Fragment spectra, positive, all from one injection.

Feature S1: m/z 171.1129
56.9735:35 62.0662:43 69.0704:44(C5H9+) 72.0449:58(C3H6NO+ (C5H9NO lost)) 72.0814:999(C4H10N+ (C4H5NO2 lost)) 75.0559:162(C2H7N2O+ (C6H8O lost)) 84.0448:41(C4H6NO+ (C4H9NO lost)) 84.0812:110(C5H10N+ (C3H5NO2 lost)) 86.0969:745(C5H12N+ (C3H3NO2 lost)) 89.0715:119(C3H9N2O+ (C5H6O lost)) 125.9616:64 130.9664:87 143.1174:295(C7H15N2O+ (CO lost)) 148.9769:241
ID: C8H15N2O2+; most likely C8H14N2O2 as [M+H]+. No structure assigned. Estimated probability 0.72. tR 137 s.
Structure candidates for C8H14N2O2 [M+H]+, most likely first: 2-methyl-5-propan-2-yl-2,5-dihydropyrazine-3,6-diol, CC1N=C(O)C(C(C)C)N=C1O 0.10; 3-(2-methylpropyl)piperazine-2,5-dione, CC(C)CC1NC(=O)CNC1=O 0.04; none of these 0.86

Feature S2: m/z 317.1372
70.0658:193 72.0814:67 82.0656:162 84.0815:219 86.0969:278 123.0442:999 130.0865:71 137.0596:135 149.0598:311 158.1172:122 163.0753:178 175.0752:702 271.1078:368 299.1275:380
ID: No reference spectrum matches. Ranked ion formulas (unconfirmed): C13H22ClN4O3+ (97% of fragment height). Neutral losses: H2O to 299.1275. By mass alone: 130.0865 C6H12NO2+, 123.0442 C7H7O2+, 86.0969 C5H12N+, 84.0815 C5H10N+, 82.0656 C5H8N+, 72.0814 C4H10N+, 70.0658 C4H8N+. tR 149 s.

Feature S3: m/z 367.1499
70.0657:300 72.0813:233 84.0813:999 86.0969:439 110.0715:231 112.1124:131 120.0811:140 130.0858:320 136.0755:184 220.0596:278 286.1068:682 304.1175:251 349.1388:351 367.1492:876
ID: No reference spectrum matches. Ranked ion formulas (unconfirmed): C17H23N2O7+ (74% of fragment height). By mass alone: 136.0755 C8H10NO+, 120.0811 C8H10N+, 112.1124 C7H14N+, 110.0715 C5H8N3+, 86.0969 C5H12N+, 84.0813 C5H10N+, 72.0813 C4H10N+, 70.0657 C4H8N+. tR 144 s.

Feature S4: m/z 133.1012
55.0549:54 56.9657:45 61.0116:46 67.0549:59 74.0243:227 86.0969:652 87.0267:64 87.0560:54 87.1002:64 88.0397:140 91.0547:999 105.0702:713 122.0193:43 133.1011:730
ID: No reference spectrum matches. Formula: undetermined. Neutral losses: C2H4 to 105.0702, C3H6 to 91.0547. By mass alone: 105.0702 C8H9+, 91.0547 C7H7+, 67.0549 C5H7+, 55.0549 C4H7+. tR 147 s.

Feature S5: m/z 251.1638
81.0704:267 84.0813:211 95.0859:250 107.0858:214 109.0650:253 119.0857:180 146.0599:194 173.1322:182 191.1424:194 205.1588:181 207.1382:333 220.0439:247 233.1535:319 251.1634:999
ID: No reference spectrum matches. Formula: undetermined. Neutral losses: H2O to 233.1535, CH2O2 to 205.1588, C2H4O2 to 191.1424. By mass alone: 173.1322 C13H17+, 119.0857 C9H11+, 109.0650 C7H9O+, 107.0858 C8H11+, 95.0859 C7H11+, 84.0813 C5H10N+, 81.0704 C6H9+. tR 141 s.

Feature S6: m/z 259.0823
70.0658:27 72.0812:15 84.0813:58 86.0971:26 130.0863:20 133.0318:18 170.0711:21(C10H8N3+ (C2H3NO3 lost)) 188.0814:124(C10H10N3O+ (C2HNO2 lost)) 194.1172:50 214.0612:26(C11H8N3O2+ (CH3NO lost)) 216.0759:15 232.0717:140(C11H10N3O3+ (HCN lost)) 234.0878:19 259.0821:999(C12H11N4O3+ precursor)
ID: C12H11N4O3+; most likely C12H10N4O3 as [M+H]+. No structure assigned. Likely class: Pteridines and derivatives. This scan alone may not settle the call. Estimated probability 0.91. tR 139 s.
Structure candidates for C12H10N4O3 [M+H]+, most likely first: 8-methoxy-7-methyl-1H-benzo[g]pteridine-2,4-dione, COc1cc2nc3[nH]c(=O)[nH]c(=O)c3nc2cc1C 0.09; 11-hydroxylumichrome, Cc1cc2nc3[nH]c(=O)[nH]c(=O)c3nc2cc1CO 0.06; none of these 0.85

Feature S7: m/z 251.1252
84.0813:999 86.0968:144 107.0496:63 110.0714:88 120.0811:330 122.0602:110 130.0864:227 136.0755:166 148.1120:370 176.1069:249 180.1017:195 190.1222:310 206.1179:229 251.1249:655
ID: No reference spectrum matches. Formula: undetermined. By mass alone: 148.1120 C10H14N+, 130.0864 C6H12NO2+, 120.0811 C8H10N+, 110.0714 C5H8N3+, 86.0968 C5H12N+, 84.0813 C5H10N+. tR 144 s.

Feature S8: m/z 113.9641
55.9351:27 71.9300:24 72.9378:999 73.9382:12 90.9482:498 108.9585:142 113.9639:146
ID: Likely iron adduct ion: FeC2H4NO+. Estimated probability 0.97. tR 135 s.

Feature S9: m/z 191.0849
72.0450:198(C3H6NO+) 78.0378:137(C2H8NS+) 84.0812:43(C5H10N+) 102.0375:168(C4H8NS+ (C3H7NO2 lost)) 103.0215:499(C4H7OS+ (C3H8N2O lost)) 114.0378:160(C5H8NS+ (C2H7NO2 lost)) 114.0551:936(C5H8NO2+ (C2H7NS lost)) 120.0479:593(C4H10NOS+ (C3H5NO lost)) 131.0637:104(C5H11N2S+ (C2H4O2 lost)) 132.0478:152(C5H10NOS+ (C2H5NO lost)) 146.0599:999 149.0742:440(C5H13N2OS+ (C2H2O lost)) 174.0576:110(C7H12NO2S+ (NH3 lost)) 191.0847:337(C7H15N2O2S+ precursor)
ID: C7H15N2O2S+; most likely C7H14N2O2S as [M+H]+. No structure assigned. Likely class: Carboxylic acids and derivatives. Estimated probability 0.82. tR 147 s.
Structure candidates for C7H14N2O2S [M+H]+, most likely first: S-[2-(3-aminopropanoylamino)ethyl] ethanethioate, CC(=O)SCCNC(=O)CCN 0.24; 3-acetamido-N-(2-sulfanylethyl)propanamide, CC(=O)NCCC(=O)NCCS 0.05; CC(=O)NCCC(=O)SCCN (in silico) 0.04; none of these 0.67

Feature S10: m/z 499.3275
58.0659:79(C3H8N+) 70.0657:73(C4H8N+) 72.0814:95(C4H10N+) 84.0813:197(C5H10N+) 107.0493:106(C7H7O+) 112.1123:999(C7H14N+) 129.1387:605(C7H17N2+) 205.1331:134(C12H17N2O+) 206.1174:828(C12H16NO2+) 220.1325:69 277.1904:207 351.2748:63(C19H35N4O2+) 425.2419:57 499.3273:992(C28H43N4O4+ precursor)
ID: Tentatively O=C(CCc1ccccc1O)NCCCNCCCCNCCCNC(=O)CCc1ccccc1O or a related isomer (C28H42N4O4, [M+H]+). Likely class: Phenols. Estimated probability 0.51. tR 147 s.
Structure candidates for C28H42N4O4 [M+H]+, most likely first: O=C(CCc1ccccc1O)NCCCNCCCCNCCCNC(=O)CCc1ccccc1O 0.17; NCCCNCCCCN(CCCNC(=O)CCc1ccc(O)cc1)C(=O)CCc1ccc(O)cc1 (in silico) 0.07; O=C(CCc1ccc(O)cc1)NCCCNCCCCNCCCNC(=O)CCc1ccc(O)cc1 0.04; none of these 0.72

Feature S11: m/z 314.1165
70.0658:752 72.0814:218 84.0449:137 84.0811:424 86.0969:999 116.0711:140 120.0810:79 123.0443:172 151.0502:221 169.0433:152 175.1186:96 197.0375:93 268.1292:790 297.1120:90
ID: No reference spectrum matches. Ranked ion formulas (unconfirmed): C13H20N3O4S+ (87% of fragment height). The first would be C13H19N3O4S as [M+H]+. If C13H20N3O4S+: main product ions: 268.1292 C12H18N3O4+, 197.0375 C8H9N2O2S+, 169.0433 C7H9N2OS+, 151.0502 C7H7N2O2+, 123.0443 C7H7O2+, 120.0810 C8H10N+, 116.0711 C5H10NO2+, 86.0969 C5H12N+, 84.0811 C5H10N+, 84.0449 C4H6NO+, 72.0814 C4H10N+, 70.0658 C4H8N+. tR 150 s.

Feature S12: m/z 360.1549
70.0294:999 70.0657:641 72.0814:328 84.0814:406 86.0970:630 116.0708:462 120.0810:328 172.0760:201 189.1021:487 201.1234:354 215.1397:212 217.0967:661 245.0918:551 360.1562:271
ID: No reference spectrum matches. Ranked ion formulas (unconfirmed): C18H22N3O5+ (94% of fragment height). The first would be C18H21N3O5 as [M+H]+. If C18H22N3O5+: main product ions: 245.0918 C13H13N2O3+, 217.0967 C12H13N2O2+, 201.1234 C9H17N2O3+, 189.1021 C11H13N2O+, 172.0760 C11H10NO+, 120.0810 C8H10N+, 116.0708 C5H10NO2+, 86.0970 C5H12N+, 84.0814 C5H10N+, 72.0814 C4H10N+, 70.0657 C4H8N+, 70.0294 C3H4NO+. tR 150 s.

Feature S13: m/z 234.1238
69.0705:54(C5H9+) 70.0657:159(C4H8N+) 72.0813:66(C4H10N+) 74.0608:65(C3H8NO+) 84.0813:201(C5H10N+) 86.0970:167(C5H12N+) 110.0716:82(C5H8N3+) 120.0811:82(C8H10N+) 130.0649:48(C9H8N+) 131.0490:66(C9H7O+) 146.0598:48(C9H8NO+ (C3H8N2O lost)) 148.0753:59(C9H10NO+ (C3H6N2O lost)) 192.1389:63 234.1234:999(C12H16N3O2+ precursor)
ID: Ion formula probably C12H16N3O2+. This scan alone may not settle the call. Estimated probability 0.79. tR 134 s.

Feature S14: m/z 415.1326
70.0659:269(C4H8N+) 72.0814:227(C4H10N+) 84.0452:100(C4H6NO+) 84.0813:192(C5H10N+) 86.0970:828(C5H12N+) 116.0708:92(C5H10NO2+) 130.0860:75(C6H12NO2+) 157.1341:87(C8H17N2O+) 169.1327:67 175.1192:68(C6H15N4O2+) 199.1801:71 268.0807:73(C11H11N5NaO2+) 271.1433:116(C14H17N5O+•) 415.1331:999(C16H20N6NaO6+ precursor)
ID: Tentatively COC(=O)NC(C(=O)OC)C(O)Cc1c(C)nc2n(C)c3nc[nH]c3c(=O)n12 (C16H20N6O6, [M+Na]+). Likely class: Carboxylic acids and derivatives. This ion alone may not settle the call. Estimated probability 0.61. tR 146 s.

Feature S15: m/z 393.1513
70.0658:192(C4H8N+) 72.0814:105(C4H10N+) 84.0813:87(C5H10N+) 86.0969:153(C5H12N+) 120.0806:71(C8H10N+) 216.0878:999 230.1031:75 240.0877:332 268.0831:65(C13H10N5O2+) 279.1337:64(C14H19N2O4+) 300.1088:866(C14H14N5O3+ (C2H7NO3 lost)) 301.1107:70 361.1262:66(C15H17N6O5+ (CH4O lost)) 393.1513:216(C16H21N6O6+ precursor)
ID: Tentatively COC(=O)NC(C(=O)OC)C(O)Cc1c(C)nc2n(C)c3nc[nH]c3c(=O)n12 (C16H20N6O6, [M+H]+). Likely class: Carboxylic acids and derivatives. Estimated probability 0.65. tR 147 s.
Structure candidates for C16H20N6O6 [M+H]+, most likely first: COC(=O)NC(C(=O)OC)C(O)Cc1c(C)nc2n(C)c3nc[nH]c3c(=O)n12 0.65; none of these 0.35

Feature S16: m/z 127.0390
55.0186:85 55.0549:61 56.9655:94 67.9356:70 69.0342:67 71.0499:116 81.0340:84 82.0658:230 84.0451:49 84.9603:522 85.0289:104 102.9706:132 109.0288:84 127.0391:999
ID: The ion is C6H7O3+. This scan alone may not settle the call. tR 150 s.

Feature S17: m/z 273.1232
70.0659:155(C4H8N+) 72.0814:88(C4H10N+) 84.0813:272(C5H10N+) 86.0970:173(C5H12N+) 130.0859:73(C6H12NO2+) 195.0917:308(C13H11N2+ (C2H6O3 lost)) 202.0608:371 209.1074:521(C14H13N2+ (CH2O2 + H2O lost)) 227.1182:99(C14H15N2O+ (CH2O2 lost)) 246.0502:365 255.0872:78 255.1125:999(C15H15N2O2+ (H2O lost)) 256.1164:88 273.1229:839(C15H17N2O3+ precursor)
ID: The ion is C15H17N2O3+. This scan alone may not settle the call. Estimated probability 0.94. tR 143 s.

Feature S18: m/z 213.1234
70.0658:999(C4H8N+) 72.0815:92(C4H10N+) 84.0814:58(C5H10N+) 86.0969:102(C5H12N+) 88.0762:21 105.0707:23 111.0577:19 116.0708:240(C5H10NO2+ (C5H7NO lost)) 120.0804:22 135.1170:23 141.0661:27 154.0651:70 168.0805:160 213.1233:309(C10H17N2O3+ precursor)
ID: Tentatively Pro-Pro, O=C(O)C1CCCN1C(=O)C1CCCN1 or a related isomer (C10H16N2O3, [M+H]+). Likely class: Carboxylic acids and derivatives. Estimated probability 0.58. tR 134 s.
Structure candidates for C10H16N2O3 [M+H]+, most likely first: Pro-Pro, O=C(O)C1CCCN1C(=O)C1CCCN1 0.58; none of these 0.42

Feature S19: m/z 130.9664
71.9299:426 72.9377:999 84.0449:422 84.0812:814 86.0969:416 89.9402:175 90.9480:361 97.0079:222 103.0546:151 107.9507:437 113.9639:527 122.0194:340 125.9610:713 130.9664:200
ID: Likely inorganic or metal-containing ion. Estimated probability 0.80. tR 145 s.

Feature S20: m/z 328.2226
70.0658:754(C4H8N+) 72.0814:116(C4H10N+) 84.0814:163(C5H10N+) 86.0969:243(C5H12N+) 120.0809:73(C8H10N+) 136.0757:999(C8H10NO+) 152.0704:51(C8H10NO2+) 169.1335:207(C9H17N2O+) 183.1485:106 197.1280:72(C10H17N2O2+) 211.1443:85(C11H19N2O2+) 215.1387:674(C10H19N2O3+) 229.1544:47(C11H21N2O3+ (C5H9NO lost)) 328.2249:97(C16H30N3O4+ precursor)
ID: Tentatively Ile-Pro-Val, CCC(C)C(N)C(=O)N1CCCC1C(=O)NC(C(=O)O)C(C)C or a related isomer (C16H29N3O4, [M+H]+). Estimated probability 0.52. tR 143 s.

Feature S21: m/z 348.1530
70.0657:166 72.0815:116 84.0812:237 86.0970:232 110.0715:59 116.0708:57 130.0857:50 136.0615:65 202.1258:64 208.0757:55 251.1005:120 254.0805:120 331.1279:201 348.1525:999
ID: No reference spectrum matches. Formula: undetermined. Neutral losses: NH3 to 331.1279. By mass alone: 116.0708 C5H10NO2+, 110.0715 C5H8N3+, 86.0970 C5H12N+, 84.0812 C5H10N+, 70.0657 C4H8N+. tR 140 s.

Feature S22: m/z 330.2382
70.0657:478(C4H8N+) 72.0815:463(C4H10N+) 84.0449:162(C4H6NO+) 84.0813:504(C5H10N+) 86.0969:999(C5H12N+) 110.0714:127(C5H8N3+) 116.0706:114(C5H10NO2+) 129.1021:92(C6H13N2O+) 130.0863:135(C6H12NO2+) 185.1649:381(C10H21N2O+) 213.1598:253(C11H21N2O2+) 277.0968:103 295.1082:192 313.1177:226
ID: C16H32N3O4+; most likely C16H31N3O4 as [M+H]+. No structure assigned. Estimated probability 0.93. tR 146 s.
Structure candidates for C16H31N3O4 [M+H]+, most likely first: Leu-Val-Val, CC(C)CC(N)C(=O)NC(C(=O)NC(C(=O)O)C(C)C)C(C)C 0.11; Ile-Val-Val, CCC(C)C(N)C(=O)NC(C(=O)NC(C(=O)O)C(C)C)C(C)C 0.05; Val-Ile-Val, CCC(C)C(NC(=O)C(N)C(C)C)C(=O)NC(C(=O)O)C(C)C 0.05; Val-Leu-Val, CC(C)CC(NC(=O)C(N)C(C)C)C(=O)NC(C(=O)O)C(C)C 0.03; none of these 0.76

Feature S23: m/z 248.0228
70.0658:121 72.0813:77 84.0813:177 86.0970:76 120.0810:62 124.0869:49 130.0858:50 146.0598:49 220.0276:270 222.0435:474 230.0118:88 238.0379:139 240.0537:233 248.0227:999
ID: Likely calcium adduct ion: CaC10H10NO4+. Estimated probability 0.82. tR 142 s.

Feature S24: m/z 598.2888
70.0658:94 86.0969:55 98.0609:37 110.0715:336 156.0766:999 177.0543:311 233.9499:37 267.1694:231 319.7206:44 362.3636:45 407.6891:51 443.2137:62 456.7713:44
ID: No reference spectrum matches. Formula: undetermined. By mass alone: 156.0766 C6H10N3O2+, 110.0715 C5H8N3+, 86.0969 C5H12N+, 70.0658 C4H8N+. tR 146 s.

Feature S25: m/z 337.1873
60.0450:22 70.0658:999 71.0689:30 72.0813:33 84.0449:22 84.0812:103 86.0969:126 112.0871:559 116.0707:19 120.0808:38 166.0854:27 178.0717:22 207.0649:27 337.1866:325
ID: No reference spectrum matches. Formula: undetermined. By mass alone: 112.0871 C5H10N3+, 86.0969 C5H12N+, 84.0812 C5H10N+, 70.0658 C4H8N+. tR 134 s.

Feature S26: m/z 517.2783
70.0657:321(C4H8N+) 72.0814:132(C4H10N+) 74.0604:51(C3H8NO+) 84.0450:61(C4H6NO+) 84.0813:119(C5H10N+) 86.0969:212(C5H12N+) 110.0729:48 112.0873:52(C5H10N3+) 120.0807:204(C8H10N+) 475.2683:68(C26H36N4NaO3+ (C2H2O lost)) 476.2826:56 517.2781:999(C28H38N4NaO4+ precursor)
ID: Ion formula probably C28H38N4NaO4+. This ion alone may not settle the call. Estimated probability 0.72. tR 149 s.

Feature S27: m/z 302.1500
70.0658:552(C4H8N+) 72.0814:135(C4H10N+) 84.0812:310(C5H10N+) 86.0970:202(C5H12N+) 114.0552:218(C5H8NO2+) 116.0709:289(C5H10NO2+) 130.0652:111(C9H8N+) 132.0809:216(C9H10N+) 142.1225:196(C8H16NO+) 144.0810:188(C10H10N+) 159.0916:999(C10H11N2+) 170.0601:191(C11H8NO+) 283.1070:116 285.1233:407(C16H17N2O3+ (NH3 lost))
ID: [M+H]+ of C16H19N3O3; probably trp-pro, NC(Cc1c[nH]c2ccccc12)C(=O)N1CCCC1C(=O)O or a near isomer. Estimated probability 0.76. tR 150 s.
Structure candidates for C16H19N3O3 [M+H]+, most likely first: trp-pro, NC(Cc1c[nH]c2ccccc12)C(=O)N1CCCC1C(=O)O 0.76; none of these 0.24

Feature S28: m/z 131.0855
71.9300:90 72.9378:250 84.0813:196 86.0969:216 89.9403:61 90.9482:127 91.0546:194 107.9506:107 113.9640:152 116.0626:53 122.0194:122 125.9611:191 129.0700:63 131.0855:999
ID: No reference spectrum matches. Formula: undetermined. By mass alone: 129.0700 C10H9+, 91.0546 C7H7+. tR 150 s.

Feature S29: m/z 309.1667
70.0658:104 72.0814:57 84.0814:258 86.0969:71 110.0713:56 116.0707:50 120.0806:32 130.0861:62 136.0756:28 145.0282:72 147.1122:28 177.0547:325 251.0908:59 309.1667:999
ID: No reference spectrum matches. Ranked ion formulas (unconfirmed): C13H21N6O3+ (79% of fragment height). By mass alone: 136.0756 C8H10NO+, 130.0861 C6H12NO2+, 120.0806 C8H10N+, 116.0707 C5H10NO2+, 110.0713 C5H8N3+, 86.0969 C5H12N+, 84.0814 C5H10N+, 72.0814 C4H10N+, 70.0658 C4H8N+. tR 141 s.

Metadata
Source: Rattus norvegicus
Instrument: Q Exactive
Sample metadata: extract: methanol-water methanol-water (1:1); treatment: control diet; latitude and longitude as deposited: 42.06 N, 87.67 W; method: C18 reverse phase, positive mode, Q Exactive; time: time point 1; strain: Sprague Dawley; material: feces
Study: ONR Primary - Stool and Plasma
Tags: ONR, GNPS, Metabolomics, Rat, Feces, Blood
